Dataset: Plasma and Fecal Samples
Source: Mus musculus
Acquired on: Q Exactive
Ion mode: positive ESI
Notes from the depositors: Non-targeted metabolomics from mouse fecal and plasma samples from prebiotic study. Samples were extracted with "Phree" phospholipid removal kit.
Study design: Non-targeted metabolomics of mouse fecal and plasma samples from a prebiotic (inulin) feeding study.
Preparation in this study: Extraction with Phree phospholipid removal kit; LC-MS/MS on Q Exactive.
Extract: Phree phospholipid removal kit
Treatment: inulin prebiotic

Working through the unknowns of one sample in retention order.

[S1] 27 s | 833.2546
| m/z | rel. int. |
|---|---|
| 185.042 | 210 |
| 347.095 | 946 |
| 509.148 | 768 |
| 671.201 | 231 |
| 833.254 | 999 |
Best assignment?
Likely formula C30H50O25 ([M+Na]+, ion C30H50NaO25+).
Peak assignments: 185.042 = C6H10NaO5+ | 347.095 = C12H20NaO10+ | 509.148 = C18H30NaO15+ | 671.201 = C24H40NaO20+ loss of C6H10O5 | 833.254 = precursor

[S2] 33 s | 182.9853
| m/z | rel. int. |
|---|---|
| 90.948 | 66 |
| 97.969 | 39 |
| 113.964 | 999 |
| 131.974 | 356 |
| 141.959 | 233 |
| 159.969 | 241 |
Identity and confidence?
Reads as inorganic or metal-containing ion.

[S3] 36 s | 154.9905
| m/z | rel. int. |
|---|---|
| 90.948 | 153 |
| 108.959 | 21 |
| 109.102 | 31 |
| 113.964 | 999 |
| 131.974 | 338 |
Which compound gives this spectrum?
Reads as inorganic or metal-containing ion.

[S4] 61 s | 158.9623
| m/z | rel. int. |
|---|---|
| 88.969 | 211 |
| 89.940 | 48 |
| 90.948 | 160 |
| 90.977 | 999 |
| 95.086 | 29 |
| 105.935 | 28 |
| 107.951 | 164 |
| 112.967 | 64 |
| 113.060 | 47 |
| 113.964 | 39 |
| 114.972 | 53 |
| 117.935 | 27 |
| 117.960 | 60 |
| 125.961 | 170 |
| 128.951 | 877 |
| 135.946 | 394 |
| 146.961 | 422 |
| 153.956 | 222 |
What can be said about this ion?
Reads as inorganic or metal-containing ion.

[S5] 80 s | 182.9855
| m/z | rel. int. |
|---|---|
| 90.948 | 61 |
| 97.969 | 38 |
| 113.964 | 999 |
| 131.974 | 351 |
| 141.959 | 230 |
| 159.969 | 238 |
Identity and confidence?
Reads as inorganic or metal-containing ion.

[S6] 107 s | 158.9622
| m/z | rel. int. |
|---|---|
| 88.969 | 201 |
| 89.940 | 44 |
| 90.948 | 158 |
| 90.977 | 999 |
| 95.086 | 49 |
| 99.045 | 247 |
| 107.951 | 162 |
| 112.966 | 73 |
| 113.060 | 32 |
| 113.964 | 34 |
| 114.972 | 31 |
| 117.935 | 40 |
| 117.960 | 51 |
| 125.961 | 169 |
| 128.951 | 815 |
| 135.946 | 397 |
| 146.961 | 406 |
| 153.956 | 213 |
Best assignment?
Reads as inorganic or metal-containing ion.

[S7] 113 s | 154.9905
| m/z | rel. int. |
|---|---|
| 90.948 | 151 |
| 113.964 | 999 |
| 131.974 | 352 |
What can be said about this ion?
Reads as inorganic or metal-containing ion.

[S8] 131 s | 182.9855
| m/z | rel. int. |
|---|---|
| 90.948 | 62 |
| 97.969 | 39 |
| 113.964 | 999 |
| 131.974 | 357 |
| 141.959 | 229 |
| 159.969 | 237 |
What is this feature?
Reads as inorganic or metal-containing ion.

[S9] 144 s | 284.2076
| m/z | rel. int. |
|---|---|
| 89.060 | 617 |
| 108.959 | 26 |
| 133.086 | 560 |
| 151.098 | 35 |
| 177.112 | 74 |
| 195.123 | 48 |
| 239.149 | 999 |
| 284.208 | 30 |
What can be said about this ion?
Tentatively 3,6,9,12,15-Pentaoxaheptadecan-1-ol, CCOCCOCCOCCOCCOCCO (C12H26O6, [M+NH4]+). Likely class: Organooxygen compounds.
Possible structures for C12H26O6 [M+NH4]+ (probability): 3,6,9,12,15-Pentaoxaheptadecan-1-ol, CCOCCOCCOCCOCCOCCO 0.55 | not listed 0.45
Peak assignments: 89.060 = C4H9O2+ loss of C8H21NO4 | 133.086 = C6H13O3+ loss of C6H17NO3 | 195.123 = C8H19O5+ loss of C4H11NO | 239.149 = C10H23O6+ loss of C2H7N | 284.208 = precursor

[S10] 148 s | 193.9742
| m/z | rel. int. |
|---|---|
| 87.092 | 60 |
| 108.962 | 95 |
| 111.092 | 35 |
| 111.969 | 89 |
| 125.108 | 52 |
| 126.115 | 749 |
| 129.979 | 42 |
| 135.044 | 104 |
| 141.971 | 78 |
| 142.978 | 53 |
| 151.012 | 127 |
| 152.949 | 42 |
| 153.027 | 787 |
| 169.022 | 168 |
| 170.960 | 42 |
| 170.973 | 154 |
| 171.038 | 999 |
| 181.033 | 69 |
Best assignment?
Formula: undetermined. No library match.

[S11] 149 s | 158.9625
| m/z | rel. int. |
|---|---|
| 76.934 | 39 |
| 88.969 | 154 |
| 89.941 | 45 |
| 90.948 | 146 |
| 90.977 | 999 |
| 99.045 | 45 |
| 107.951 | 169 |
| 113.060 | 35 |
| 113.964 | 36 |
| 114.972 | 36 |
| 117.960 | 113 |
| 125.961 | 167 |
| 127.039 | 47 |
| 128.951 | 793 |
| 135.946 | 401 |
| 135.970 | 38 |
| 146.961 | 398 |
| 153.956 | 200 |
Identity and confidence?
Reads as inorganic or metal-containing ion.

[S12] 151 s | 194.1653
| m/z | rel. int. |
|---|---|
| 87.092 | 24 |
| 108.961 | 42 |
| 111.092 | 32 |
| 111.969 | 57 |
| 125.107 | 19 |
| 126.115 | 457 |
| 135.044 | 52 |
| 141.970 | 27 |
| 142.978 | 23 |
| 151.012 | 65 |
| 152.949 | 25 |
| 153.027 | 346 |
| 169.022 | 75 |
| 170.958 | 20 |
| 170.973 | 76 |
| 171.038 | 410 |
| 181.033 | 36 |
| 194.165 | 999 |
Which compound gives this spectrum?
Best ion formula, uncertain: C11H20N3+. The call may need more than this one scan.

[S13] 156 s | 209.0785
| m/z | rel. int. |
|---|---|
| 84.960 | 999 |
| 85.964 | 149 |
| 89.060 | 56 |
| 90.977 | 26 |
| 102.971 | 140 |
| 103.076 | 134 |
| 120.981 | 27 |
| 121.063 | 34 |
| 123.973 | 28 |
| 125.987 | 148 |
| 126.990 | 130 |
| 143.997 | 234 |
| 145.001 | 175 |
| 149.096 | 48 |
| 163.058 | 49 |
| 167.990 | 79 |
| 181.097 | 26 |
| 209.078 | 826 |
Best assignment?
Best ion formula, uncertain: C9H14NaO4+. The call may need more than this one scan. Some main peaks are unassigned, so the spectrum may be mixed.

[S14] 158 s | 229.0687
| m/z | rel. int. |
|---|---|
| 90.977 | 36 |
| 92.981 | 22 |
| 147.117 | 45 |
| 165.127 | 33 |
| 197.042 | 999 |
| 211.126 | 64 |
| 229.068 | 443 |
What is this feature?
Best ion formula, uncertain: C8H14NaO6+. The call may need more than this one scan.
Peak assignments: 197.042 = C7H10NaO5+ loss of CH4O | 229.068 = precursor

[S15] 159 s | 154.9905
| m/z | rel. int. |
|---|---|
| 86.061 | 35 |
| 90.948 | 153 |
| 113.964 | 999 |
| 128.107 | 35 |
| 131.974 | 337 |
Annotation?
Reads as inorganic or metal-containing ion.
